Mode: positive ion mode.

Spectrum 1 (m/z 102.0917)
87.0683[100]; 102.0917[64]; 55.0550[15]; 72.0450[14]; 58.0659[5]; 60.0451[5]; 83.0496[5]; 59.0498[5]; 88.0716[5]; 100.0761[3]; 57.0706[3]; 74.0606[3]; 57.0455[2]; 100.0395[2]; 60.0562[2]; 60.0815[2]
Tentative composition C5H12NO+. Elutes at 0.0 min.
Assigned peaks: 102.0917: C5H12NO+ (precursor); 72.0450: C3H6NO+ (loss of C2H6); 60.0451: C2H6NO+ (loss of C3H6); 59.0498: C3H7O+ (loss of C2H5N); 58.0659: C3H8N+ (loss of C2H4O); 55.0550: C4H7+ (loss of CH5NO)

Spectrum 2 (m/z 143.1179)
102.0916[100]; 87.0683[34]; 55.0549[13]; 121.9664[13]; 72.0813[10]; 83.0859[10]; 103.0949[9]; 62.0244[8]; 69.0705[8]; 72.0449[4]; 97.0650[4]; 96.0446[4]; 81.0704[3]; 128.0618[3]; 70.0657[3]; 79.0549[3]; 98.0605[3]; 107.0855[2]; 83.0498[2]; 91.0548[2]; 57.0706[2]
Tentative composition C7H15N2O+. Elutes at 0.0 min.
Assigned peaks: 102.0916: C5H12NO+ (loss of C2H3N); 83.0859: C6H11+ (loss of CH4N2O); 72.0813: C4H10N+ (loss of C3H5NO); 72.0449: C3H6NO+ (loss of C4H9N); 69.0705: C5H9+ (loss of C2H6N2O); 55.0549: C4H7+ (loss of C3H8N2O)

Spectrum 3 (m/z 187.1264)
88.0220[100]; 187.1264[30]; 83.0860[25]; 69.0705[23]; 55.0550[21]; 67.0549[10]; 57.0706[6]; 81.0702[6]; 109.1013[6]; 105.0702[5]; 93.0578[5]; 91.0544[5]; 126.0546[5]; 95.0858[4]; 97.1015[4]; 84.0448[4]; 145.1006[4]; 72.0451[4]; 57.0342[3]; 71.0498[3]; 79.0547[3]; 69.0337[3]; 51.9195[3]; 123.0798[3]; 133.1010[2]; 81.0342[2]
[M+H]+ of C9H18N2S, probably 3-cyclohexyl-1,1-dimethylthiourea, CN(C)C(=S)NC1CCCCC1. Elutes at 0.0 min.
Structure candidates for C9H18N2S [M+H]+, most likely first: 0.72 3-cyclohexyl-1,1-dimethylthiourea, CN(C)C(=S)NC1CCCCC1; 0.28 not listed
Assigned peaks: 187.1264: C9H19N2S+ (precursor); 109.1013: C8H13+ (loss of CH6N2S); 97.1015: C7H13+ (loss of C2H6N2S); 95.0858: C7H11+ (loss of C2H8N2S); 91.0544: C7H7+ (loss of C2H12N2S); 88.0220: C3H6NS+ (loss of C6H13N); 83.0860: C6H11+ (*C1CCCCC1); 81.0702: C6H9+; 69.0705: C5H9+; 67.0549: C5H7+; 57.0706: C4H9+; 55.0550: C4H7+

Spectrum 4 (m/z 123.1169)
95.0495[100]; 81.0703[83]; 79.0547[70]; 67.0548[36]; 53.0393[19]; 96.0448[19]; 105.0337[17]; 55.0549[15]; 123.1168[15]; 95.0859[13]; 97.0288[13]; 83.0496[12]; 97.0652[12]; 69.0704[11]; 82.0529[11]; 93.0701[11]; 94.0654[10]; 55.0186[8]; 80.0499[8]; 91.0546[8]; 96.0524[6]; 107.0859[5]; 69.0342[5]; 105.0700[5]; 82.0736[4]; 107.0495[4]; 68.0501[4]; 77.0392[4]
The ion is C9H15+. Elutes at 0.0 min.
Assigned peaks: 123.1168: C9H15+ (precursor); 107.0859: C8H11+ (loss of CH4); 95.0859: C7H11+ (loss of C2H4); 93.0701: C7H9+ (loss of C2H6); 81.0703: C6H9+ (loss of C3H6); 79.0547: C6H7+ (loss of C3H8); 69.0704: C5H9+ (loss of C4H6); 67.0548: C5H7+ (loss of C4H8); 55.0549: C4H7+ (loss of C5H8); 53.0393: C4H5+ (loss of C5H10)

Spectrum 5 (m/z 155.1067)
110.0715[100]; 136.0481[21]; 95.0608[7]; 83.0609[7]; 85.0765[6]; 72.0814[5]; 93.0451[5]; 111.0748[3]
Tentative composition C9H15O2+. A better scan would help confirm this. Elutes at 0.2 min.

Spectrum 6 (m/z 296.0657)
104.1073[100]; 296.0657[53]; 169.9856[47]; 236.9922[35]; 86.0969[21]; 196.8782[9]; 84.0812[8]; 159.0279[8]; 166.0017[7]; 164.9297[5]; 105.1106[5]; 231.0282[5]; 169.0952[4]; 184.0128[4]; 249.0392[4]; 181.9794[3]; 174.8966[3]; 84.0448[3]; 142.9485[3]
Tentatively Glycero-3-phosphocholine, C[N+](C)(C)CCOP(=O)([O-])OCC(O)CO (C8H20NO6P, [M+K]+). Elutes at 0.3 min.
Structure candidates for C8H20NO6P [M+K]+, most likely first: 0.65 Glycero-3-phosphocholine, C[N+](C)(C)CCOP(=O)([O-])OCC(O)CO; 0.35 not listed
Assigned peaks: 296.0657: C8H20KNO6P+ (precursor); 236.9922: C5H11KO6P+ (loss of C3H9N); 104.1073: C5H14NO+; 86.0969: C5H12N+; 84.0812: C5H10N+

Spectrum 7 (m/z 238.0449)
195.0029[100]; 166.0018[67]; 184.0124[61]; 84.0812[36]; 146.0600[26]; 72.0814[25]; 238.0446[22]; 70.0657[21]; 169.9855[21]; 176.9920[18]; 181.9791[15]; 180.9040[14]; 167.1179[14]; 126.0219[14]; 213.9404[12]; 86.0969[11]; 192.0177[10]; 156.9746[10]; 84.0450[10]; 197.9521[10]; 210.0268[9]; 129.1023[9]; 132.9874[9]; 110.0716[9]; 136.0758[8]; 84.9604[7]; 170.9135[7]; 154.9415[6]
[M+Na]+ of C5H14NO6P, probably glycerol-3-phosphoethanolamine, NCCOP(=O)(O)OCC(O)CO. Elutes at 0.3 min.

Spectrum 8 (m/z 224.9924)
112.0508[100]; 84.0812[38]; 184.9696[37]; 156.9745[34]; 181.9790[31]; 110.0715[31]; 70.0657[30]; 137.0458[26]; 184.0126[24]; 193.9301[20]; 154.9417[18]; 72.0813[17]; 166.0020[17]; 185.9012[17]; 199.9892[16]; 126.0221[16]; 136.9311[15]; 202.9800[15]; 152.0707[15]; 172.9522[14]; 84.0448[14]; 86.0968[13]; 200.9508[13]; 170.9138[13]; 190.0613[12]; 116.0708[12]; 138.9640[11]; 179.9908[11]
Likely inorganic or metal-containing ion. A better scan would help confirm this. Elutes at 0.3 min.

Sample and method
Sample origin: Mus musculus
Instrument: Q Exactive
Latitude and longitude as deposited: 35.19 N, 97.44 W
Method: C8 column, positive mode, Q Exactive
Extract: methanol-water (1:1)
Material: heart slices
Study: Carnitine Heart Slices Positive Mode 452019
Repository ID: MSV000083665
